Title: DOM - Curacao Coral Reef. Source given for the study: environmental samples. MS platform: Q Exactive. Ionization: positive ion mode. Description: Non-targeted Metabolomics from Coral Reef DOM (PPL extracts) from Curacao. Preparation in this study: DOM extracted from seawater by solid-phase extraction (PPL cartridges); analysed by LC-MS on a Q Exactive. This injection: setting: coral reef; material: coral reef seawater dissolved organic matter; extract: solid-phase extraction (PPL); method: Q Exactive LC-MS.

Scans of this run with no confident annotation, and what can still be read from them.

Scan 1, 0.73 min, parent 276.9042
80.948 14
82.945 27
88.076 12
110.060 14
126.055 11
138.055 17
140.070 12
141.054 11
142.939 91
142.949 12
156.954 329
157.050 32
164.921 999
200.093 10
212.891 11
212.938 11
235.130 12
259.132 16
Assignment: Reads as inorganic or metal-containing ion.

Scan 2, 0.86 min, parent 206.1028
84.045 172 C4H6NO+
88.076 447 C4H10NO+
97.029 439 C5H5O2+
100.076 196 C5H10NO+
111.044 210 C6H7O2+ (loss of C2H9NO3)
114.055 281 C5H8NO2+ (loss of C3H8O3)
115.039 223 C5H7O3+ (loss of C3H9NO2)
116.071 208 C5H10NO2+ (loss of C3H6O3)
126.055 192 C6H8NO2+ (loss of C2H8O3)
128.071 394 C6H10NO2+ (loss of C2H6O3)
132.102 166 C6H14NO2+ (loss of C2H2O3)
146.081 166 C6H12NO3+ (loss of C2H4O2)
156.066 221 C7H10NO3+ (loss of CH6O2)
156.102 165
170.081 263 C8H12NO3+ (loss of 2 H2O)
174.077 196 C7H12NO4+ (loss of CH4O)
174.113 999
188.092 223 C8H14NO4+ (loss of H2O)
Assignment: The ion is C8H16NO5+.

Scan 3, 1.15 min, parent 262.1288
84.045 143 C4H6NO+
124.076 227 C7H10NO+
126.055 171 C6H8NO2+
134.060 269 C8H8NO+
139.039 162 C7H7O3+
140.071 154 C7H10NO2+
141.055 137 C7H9O3+
148.076 160 C9H10NO+
152.071 428 C8H10NO2+
166.087 159 C9H12NO2+ (loss of C2H8O4)
170.081 146 C8H12NO3+ (loss of C3H8O3)
184.097 377 C9H14NO3+ (loss of C2H6O3)
194.082 207 C10H12NO3+ (loss of CH8O3)
212.091 287 C10H14NO4+ (loss of CH6O2)
216.102 208
226.108 194 C11H16NO4+ (loss of 2 H2O)
230.103 510 C10H16NO5+ (loss of CH4O)
244.117 999 C11H18NO5+ (loss of H2O)
Assignment: Ion C11H20NO6+, likely [M+H]+ of C11H19NO6; structure open.

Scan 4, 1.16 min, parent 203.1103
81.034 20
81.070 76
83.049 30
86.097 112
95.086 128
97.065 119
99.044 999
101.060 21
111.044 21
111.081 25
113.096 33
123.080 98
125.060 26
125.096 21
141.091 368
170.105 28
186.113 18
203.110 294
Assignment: Small ions: 141.091 C8H13O2+, 99.044 C5H7O2+, 97.065 C6H9O+, 95.086 C7H11+, 81.070 C6H9+.

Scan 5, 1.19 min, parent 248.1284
83.049 18 C5H7O+
98.060 9 C5H8NO+
111.044 13 C6H7O2+
116.053 16
116.071 10 C5H10NO2+
139.075 11 C8H11O2+
153.055 12 C8H9O3+ (loss of C6H9N)
168.065 9 C8H10NO3+ (loss of C6H8)
170.081 15 C8H12NO3+ (loss of C6H6)
174.077 9
176.119 12
188.092 11
188.108 11 C12H14NO+ (loss of C2H4O2)
198.076 10
202.036 40
202.122 18 C13H16NO+ (loss of CH2O2)
230.120 25
248.129 999 precursor
Assignment: Best ion formula, uncertain: C14H18NO3+.

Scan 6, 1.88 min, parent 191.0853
81.034 17
85.029 32 C4H5O2+
87.044 266 C4H7O2+
88.022 199 C3H6NS+
97.029 21 C5H5O2+ (loss of C2H10N2S)
99.044 38 C5H7O2+ (loss of C2H8N2S)
105.048 476 C3H9N2S+ (loss of C4H6O2)
111.044 22 C6H7O2+ (loss of CH8N2S)
127.039 15
139.006 15
139.982 21
145.076 16
146.977 26
159.059 20 C6H11N2OS+ (loss of CH4O)
167.977 36
172.956 97
173.096 15
191.085 999 precursor
Assignment: Ion C7H15N2O2S+, likely [M+H]+ of C7H14N2O2S; structure open.

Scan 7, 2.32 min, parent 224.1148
85.029 15 C4H5O2+
87.044 56 C4H7O2+
99.044 11 C5H7O2+
101.060 170 C5H9O2+
131.070 11
150.027 16
160.112 20
167.093 13 C7H11N4O+ (loss of C2H3NO)
178.086 26 C8H10N4O+•
178.122 26
180.088 11 C7H10N5O+ (loss of C2H4O)
188.107 35
189.112 43
206.081 50 C9H10N4O2+•
206.117 45
206.154 19
209.091 104 C8H11N5O2+•
224.114 999 precursor
Assignment: Ion C9H14N5O2+, likely [M+H]+ of C9H13N5O2; structure open. This scan alone may not settle the call.
Chance of each structure for C9H13N5O2 [M+H]+: 8-(dimethylamino)-3,7-dimethylpurine-2,6-dione, CN(C)c1nc2c(c(=O)[nH]c(=O)n2C)n1C: 0.10; none of these: 0.90

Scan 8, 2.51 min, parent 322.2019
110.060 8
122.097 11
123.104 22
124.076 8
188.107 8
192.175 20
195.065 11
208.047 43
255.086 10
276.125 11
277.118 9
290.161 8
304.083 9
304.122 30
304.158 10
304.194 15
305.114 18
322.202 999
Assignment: Best ion formula, uncertain: C18H28NO4+. This spectrum alone may not be enough to confirm it.

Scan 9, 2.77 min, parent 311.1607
86.097 138 C5H12N+
98.060 39 C5H8NO+
124.076 47 C7H10NO+
138.055 116 C7H8NO2+
156.066 45 C7H10NO3+
177.104 34
179.118 231 C10H15N2O+
249.160 143 C14H21N2O2+ (loss of CH2O3)
250.108 48 C13H16NO4+ (loss of C2H7NO)
265.118 55 C13H17N2O4+ (loss of C2H6O)
265.155 31 C14H21N2O3+ (loss of CH2O2)
275.139 123 C15H19N2O3+ (loss of 2 H2O)
293.114 145
293.150 195 C15H21N2O4+ (loss of H2O)
293.221 31
294.097 42
294.138 38
311.161 999 precursor
Assignment: Best ion formula, uncertain: C15H23N2O5+.

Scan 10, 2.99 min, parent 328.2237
89.060 79
96.081 39
100.076 999 C5H10NO+
113.107 347 C6H13N2+
114.092 48 C6H12NO+
115.076 207 C6H11O2+
132.102 70 C6H14NO2+
133.086 61
141.102 190 C7H13N2O+
149.117 69 C7H17O3+
156.102 73 C8H14NO2+
169.134 39
170.118 102 C9H16NO2+
188.128 332 C9H18NO3+
283.176 94
293.103 26
311.117 27
328.222 120 precursor
Assignment: Best ion formula, uncertain: C16H30N3O4+.

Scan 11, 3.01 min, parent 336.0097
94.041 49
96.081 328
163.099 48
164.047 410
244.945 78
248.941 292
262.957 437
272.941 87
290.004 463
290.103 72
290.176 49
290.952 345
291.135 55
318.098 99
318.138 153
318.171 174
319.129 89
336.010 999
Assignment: Neutral losses: C2H7N to 290.952, CH2O2 to 290.004, C3H9NO2 to 244.945. Small ions: 96.081 C6H10N+. Candidate ion formulas, none certain: C15H11ClNO4S+, score 0.64. If right, neutral C15H10ClNO4S, [M+H]+.

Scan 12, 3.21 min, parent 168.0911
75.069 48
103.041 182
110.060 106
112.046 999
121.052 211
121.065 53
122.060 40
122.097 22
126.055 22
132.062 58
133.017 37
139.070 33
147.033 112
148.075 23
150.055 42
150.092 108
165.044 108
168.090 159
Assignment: Small ions: 121.065 C8H9O+, 110.060 C6H8NO+.

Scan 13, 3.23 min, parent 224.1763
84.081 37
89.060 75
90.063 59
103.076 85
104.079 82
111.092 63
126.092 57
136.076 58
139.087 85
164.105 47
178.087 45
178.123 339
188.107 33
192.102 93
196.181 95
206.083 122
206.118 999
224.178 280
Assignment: Small ions: 139.087 C7H11N2O+, 136.076 C8H10NO+, 126.092 C7H12NO+, 111.092 C6H11N2+.

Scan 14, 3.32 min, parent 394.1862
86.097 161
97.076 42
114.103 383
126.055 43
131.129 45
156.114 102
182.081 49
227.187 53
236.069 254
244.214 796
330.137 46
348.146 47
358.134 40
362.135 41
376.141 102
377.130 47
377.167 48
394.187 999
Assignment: Small ions: 156.114 C7H14N3O+, 131.129 C5H15N4+, 126.055 C6H8NO2+, 114.103 C5H12N3+, 97.076 C5H9N2+, 86.097 C5H12N+.

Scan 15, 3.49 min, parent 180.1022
91.055 46 C7H7+ (loss of C3H7NO2)
119.049 25 C8H7O+ (loss of C2H7NO)
120.081 24 C8H10N+ (loss of C2H4O2)
121.065 24 C8H9O+ (loss of C2H5NO)
134.060 39 C8H8NO+ (loss of C2H6O)
134.096 23 C9H12N+ (loss of CH2O2)
135.044 50 C8H7O2+ (loss of C2H7N)
135.080 25 C9H11O+ (loss of CH3NO)
136.076 33 C8H10NO+ (loss of C2H4O)
138.091 34 C8H12NO+ (loss of C2H2O)
142.134 45
152.071 36 C8H10NO2+ (loss of C2H4)
152.107 39 C9H14NO+ (loss of CO)
162.055 130
162.091 202 C10H12NO+ (loss of H2O)
162.128 111
163.076 28 C10H11O2+ (loss of NH3)
180.102 999 precursor
Assignment: Ion C10H14NO2+, likely [M+H]+ of C10H13NO2; structure open.
